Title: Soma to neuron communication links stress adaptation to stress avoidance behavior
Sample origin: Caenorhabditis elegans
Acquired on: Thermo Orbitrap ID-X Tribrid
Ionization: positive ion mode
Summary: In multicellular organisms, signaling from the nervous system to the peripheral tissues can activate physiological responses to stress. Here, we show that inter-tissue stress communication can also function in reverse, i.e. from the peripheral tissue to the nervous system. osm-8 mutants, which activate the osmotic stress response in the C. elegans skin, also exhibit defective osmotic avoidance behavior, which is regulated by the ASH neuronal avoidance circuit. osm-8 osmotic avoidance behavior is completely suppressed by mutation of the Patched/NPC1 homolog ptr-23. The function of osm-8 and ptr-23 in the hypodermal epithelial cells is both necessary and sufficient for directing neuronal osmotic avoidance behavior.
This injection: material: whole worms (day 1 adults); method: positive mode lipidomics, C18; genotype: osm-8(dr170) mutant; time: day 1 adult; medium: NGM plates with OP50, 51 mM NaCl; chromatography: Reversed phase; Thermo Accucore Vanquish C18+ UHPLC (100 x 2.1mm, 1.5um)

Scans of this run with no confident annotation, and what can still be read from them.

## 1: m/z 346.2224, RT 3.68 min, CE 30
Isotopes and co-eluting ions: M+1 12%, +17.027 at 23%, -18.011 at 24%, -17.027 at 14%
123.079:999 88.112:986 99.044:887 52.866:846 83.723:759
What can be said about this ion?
Best ion formula, uncertain: C17H32NO6+. This scan alone may not settle the call.
Peaks: 123.079 = C8H11O+; 99.044 = C5H7O2+; 88.112 = C5H14N+

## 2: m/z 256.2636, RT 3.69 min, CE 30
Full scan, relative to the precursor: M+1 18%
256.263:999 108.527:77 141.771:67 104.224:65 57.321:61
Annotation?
The ion is C16H34NO+. May be an in-source fragment.

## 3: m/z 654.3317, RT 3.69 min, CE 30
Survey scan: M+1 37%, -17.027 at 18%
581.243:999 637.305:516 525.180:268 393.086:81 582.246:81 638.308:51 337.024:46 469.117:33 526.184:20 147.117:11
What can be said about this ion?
Tentatively CC(C)(C)c1ccc(OP2(=O)OCC3(CO2)COP(=O)(Oc2ccc(C(C)(C)C)cc2C(C)(C)C)OC3)c(C(C)(C)C)c1 or a related isomer (C33H50O8P2, [M+NH4]+). This scan alone may not settle the call.
Peaks: 637.305 = C33H51O8P2+ (NH3 lost); 581.243 = C29H43O8P2+ (C4H11N lost); 525.180 = C25H35O8P2+; 393.086 = C15H23O8P2+; 337.024 = C11H15O8P2+
Structure candidates for C33H50O8P2 [M+NH4]+, most likely first: CC(C)(C)c1ccc(OP2(=O)OCC3(CO2)COP(=O)(Oc2ccc(C(C)(C)C)cc2C(C)(C)C)OC3)c(C(C)(C)C)c1, p=0.36; CC(C)(C)c1cccc(C(C)(C)C)c1OP1(=O)OCC2(CO1)COP(=O)(Oc1c(C(C)(C)C)cccc1C(C)(C)C)OC2 (in silico), p=0.05; not listed, p=0.59

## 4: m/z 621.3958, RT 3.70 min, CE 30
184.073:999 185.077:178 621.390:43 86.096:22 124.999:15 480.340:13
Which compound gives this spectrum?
The ion is C31H59NO9P+. Likely class: Glycerophospholipids. The selected precursor is its M+1 isotope peak.

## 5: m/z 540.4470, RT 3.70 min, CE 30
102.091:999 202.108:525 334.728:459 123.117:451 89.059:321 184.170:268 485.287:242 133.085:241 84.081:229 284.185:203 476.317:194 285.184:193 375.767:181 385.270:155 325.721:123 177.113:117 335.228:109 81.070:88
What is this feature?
Best ion formula, uncertain: C28H62NO8+. The call may need more than this one scan. The spectrum may be mixed.
Peaks: 284.185 = C15H26NO4+; 202.108 = C9H16NO4+; 184.170 = C11H22NO+; 123.117 = C9H15+; 81.070 = C6H9+

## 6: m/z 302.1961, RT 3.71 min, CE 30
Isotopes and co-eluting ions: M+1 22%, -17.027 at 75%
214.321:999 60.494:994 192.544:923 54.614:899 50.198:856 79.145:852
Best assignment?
The ion is C15H28NO5+. This scan alone may not settle the call. Some main peaks are unassigned, so the spectrum may be mixed.

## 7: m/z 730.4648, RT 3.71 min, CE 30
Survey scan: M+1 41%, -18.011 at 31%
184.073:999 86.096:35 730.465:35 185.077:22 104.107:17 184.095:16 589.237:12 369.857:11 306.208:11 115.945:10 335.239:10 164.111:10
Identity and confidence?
Ion C38H69NO10P+, likely [M+H]+ of C38H68NO10P; structure open. Likely class: Glycerophospholipids.
Peaks: 730.465 = C38H69NO10P+ (precursor); 184.073 = C5H15NO4P+

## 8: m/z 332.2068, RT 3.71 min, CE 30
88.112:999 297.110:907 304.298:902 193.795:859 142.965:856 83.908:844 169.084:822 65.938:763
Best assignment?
Best ion formula, uncertain: C16H30NO6+. This scan alone may not settle the call. Some main peaks are unassigned, so the spectrum may be mixed. The spectrum may be mixed.

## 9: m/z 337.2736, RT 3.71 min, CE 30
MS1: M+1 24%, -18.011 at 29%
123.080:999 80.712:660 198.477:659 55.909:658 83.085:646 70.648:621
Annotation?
Best ion formula, uncertain: C21H37O3+. Some main peaks are unassigned, so the spectrum may be mixed.

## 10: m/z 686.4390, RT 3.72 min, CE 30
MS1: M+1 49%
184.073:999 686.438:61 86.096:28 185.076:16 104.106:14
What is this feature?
Probably PS O-30:4, C36H64NO9P, as [M+H]+.
Peaks: 686.438 = C36H65NO9P+ (precursor); 184.073 = C5H15NO4P+

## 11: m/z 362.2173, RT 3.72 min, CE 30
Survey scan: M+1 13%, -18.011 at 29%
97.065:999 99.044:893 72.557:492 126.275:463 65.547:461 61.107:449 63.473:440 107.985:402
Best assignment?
Best ion formula, uncertain: C17H32NO7+. This scan alone may not settle the call. Some main peaks are unassigned, so the spectrum may be mixed.

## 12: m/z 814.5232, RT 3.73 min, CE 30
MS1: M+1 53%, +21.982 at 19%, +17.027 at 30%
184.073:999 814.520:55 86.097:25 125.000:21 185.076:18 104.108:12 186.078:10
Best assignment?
Best ion formula, uncertain: C43H77NO11P+. Likely class: Glycerophospholipids.
Peaks: 814.520 = C43H77NO11P+ (precursor); 184.073 = C5H15NO4P+

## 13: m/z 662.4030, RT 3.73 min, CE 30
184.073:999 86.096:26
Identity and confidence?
Ion C33H61NO10P+, likely [M+H]+ of C33H60NO10P; structure open. Likely class: Glycerophospholipids. The spectrum may be mixed.
Peaks: 184.073 = C5H15NO4P+

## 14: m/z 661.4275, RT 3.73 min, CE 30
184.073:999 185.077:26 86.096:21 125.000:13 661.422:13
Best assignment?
Tentatively the lipid PS O-28:3 (C34H62NO9P, [M+H]+). The selected precursor is its M+1 isotope peak.

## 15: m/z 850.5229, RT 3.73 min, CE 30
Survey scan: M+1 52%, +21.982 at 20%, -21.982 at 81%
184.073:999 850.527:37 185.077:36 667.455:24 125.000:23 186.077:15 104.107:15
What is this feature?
Best ion formula, uncertain: C46H77NO11P+.
Peaks: 850.527 = C46H77NO11P+ (precursor); 184.073 = C5H15NO4P+

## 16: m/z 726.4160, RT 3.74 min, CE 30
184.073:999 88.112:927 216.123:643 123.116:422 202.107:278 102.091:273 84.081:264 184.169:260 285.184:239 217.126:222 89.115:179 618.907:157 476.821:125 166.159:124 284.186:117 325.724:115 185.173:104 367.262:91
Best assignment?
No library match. No formula scored well. Low-mass fragments fit 123.116 C9H15+, 102.091 C5H12NO+, 88.112 C5H14N+, 84.081 C5H10N+. Possible markers: 84.081 (lysine or pipecolate immonium). The spectrum may be mixed.

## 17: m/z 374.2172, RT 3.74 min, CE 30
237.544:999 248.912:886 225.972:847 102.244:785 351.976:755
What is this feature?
Best ion formula, uncertain: C18H32NO7+. This scan alone may not settle the call. Some main peaks are unassigned, so the spectrum may be mixed. The spectrum may be mixed.

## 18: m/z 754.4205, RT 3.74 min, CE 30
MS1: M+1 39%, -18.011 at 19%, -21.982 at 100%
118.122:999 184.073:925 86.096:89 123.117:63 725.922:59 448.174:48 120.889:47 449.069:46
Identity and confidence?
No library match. Ranked ion formulas (unconfirmed): C44H62NNaO6P+ (score 0.09, explains 80%). Low-mass fragments fit 123.117 C9H15+, 118.122 C6H16NO+, 86.096 C5H12N+.

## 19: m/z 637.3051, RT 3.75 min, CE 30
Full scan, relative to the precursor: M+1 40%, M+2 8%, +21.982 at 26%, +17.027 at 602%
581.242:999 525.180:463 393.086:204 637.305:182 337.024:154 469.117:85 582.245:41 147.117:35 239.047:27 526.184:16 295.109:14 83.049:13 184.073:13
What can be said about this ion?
Best ion formula, uncertain: C33H51O8P2+.
Peaks: 637.305 = C33H51O8P2+ (precursor); 581.242 = C29H43O8P2+ (C4H8 lost); 525.180 = C25H35O8P2+; 469.117 = C21H27O8P2+; 393.086 = C15H23O8P2+; 337.024 = C11H15O8P2+
Structure candidates for C33H50O8P2 [M+H]+, most likely first: CC(C)(C)c1ccc(OP2(=O)OCC3(CO2)COP(=O)(Oc2ccc(C(C)(C)C)cc2C(C)(C)C)OC3)c(C(C)(C)C)c1, p=0.47; not listed, p=0.53

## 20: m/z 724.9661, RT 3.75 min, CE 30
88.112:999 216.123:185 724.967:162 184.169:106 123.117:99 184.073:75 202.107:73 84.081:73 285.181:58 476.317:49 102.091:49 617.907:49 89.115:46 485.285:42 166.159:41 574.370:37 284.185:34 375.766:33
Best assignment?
Likely multiply charged ion. Another ion of the same compound would help confirm this. The spectrum may be mixed.

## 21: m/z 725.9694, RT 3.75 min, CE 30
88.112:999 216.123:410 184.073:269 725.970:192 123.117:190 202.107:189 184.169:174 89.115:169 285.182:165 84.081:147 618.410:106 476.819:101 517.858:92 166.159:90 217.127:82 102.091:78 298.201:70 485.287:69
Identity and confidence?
Likely multiply charged ion. Another ion of the same compound would help confirm this. The spectrum may be mixed.

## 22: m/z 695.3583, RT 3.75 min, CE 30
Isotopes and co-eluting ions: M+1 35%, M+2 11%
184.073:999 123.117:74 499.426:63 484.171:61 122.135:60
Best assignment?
Best ion formula, uncertain: C35H57N2O8P2+. Another ion of the same compound would help confirm this.
Peaks: 184.073 = C5H15NO4P+; 123.117 = C9H15+

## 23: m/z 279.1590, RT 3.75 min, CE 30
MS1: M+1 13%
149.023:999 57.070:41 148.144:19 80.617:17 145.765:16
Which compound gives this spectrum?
Tentatively Dibutyl phthalate, CCCCOC(=O)c1ccccc1C(=O)OCCCC or a related isomer (C16H22O4, [M+H]+). Likely class: Benzene and substituted derivatives.
Peaks: 149.023 = C8H5O3+; 57.070 = C4H9+
Structure candidates for C16H22O4 [M+H]+, most likely first: Dibutyl phthalate, CCCCOC(=O)c1ccccc1C(=O)OCCCC, p=0.32; Diisobutyl phthalate, CC(C)COC(=O)c1ccccc1C(=O)OCC(C)C, p=0.09; Octyl hydrogen phthalate, CCCCCCCCOC(=O)c1ccccc1C(=O)O, p=0.06; MEHP, CCCCC(CC)COC(=O)c1ccccc1C(=O)O, p=0.03; not listed, p=0.50

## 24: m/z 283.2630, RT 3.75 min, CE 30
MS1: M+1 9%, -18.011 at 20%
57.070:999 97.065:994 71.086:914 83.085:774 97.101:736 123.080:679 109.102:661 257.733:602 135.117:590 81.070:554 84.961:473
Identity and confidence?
Probably FA 18:1, C18H34O2, as [M+H]+.
Peaks: 135.117 = C10H15+; 123.080 = C8H11O+; 97.101 = C7H13+; 97.065 = C6H9O+; 83.085 = C6H11+; 81.070 = C6H9+; 71.086 = C5H11+; 57.070 = C4H9+

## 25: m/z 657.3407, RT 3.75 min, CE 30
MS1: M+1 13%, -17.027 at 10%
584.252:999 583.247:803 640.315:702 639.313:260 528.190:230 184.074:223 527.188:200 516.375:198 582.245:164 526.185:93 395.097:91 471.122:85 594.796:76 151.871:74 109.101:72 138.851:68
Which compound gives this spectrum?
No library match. No formula scored well. Losses from the precursor: NH3 to 640.315. Low-mass fragments fit 109.101 C8H13+.
